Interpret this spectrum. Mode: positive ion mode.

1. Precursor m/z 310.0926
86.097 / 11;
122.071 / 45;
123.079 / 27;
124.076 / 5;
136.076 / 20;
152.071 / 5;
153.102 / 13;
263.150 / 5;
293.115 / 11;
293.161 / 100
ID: Low-mass fragments fit 136.076 C8H10NO+, 122.071 C6H8N3+, 86.097 C5H12N+. Possible markers: 136.076 (tyrosine immonium). No formula scored well. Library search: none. RT 108 s.

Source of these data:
Source given for the study: environmental samples
Acquired on: Q Exactive
Method: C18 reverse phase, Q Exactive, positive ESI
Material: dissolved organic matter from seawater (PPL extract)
Extract: solid phase extraction (PPL), methanol
Study: Lab ETNP 2017 and 2018
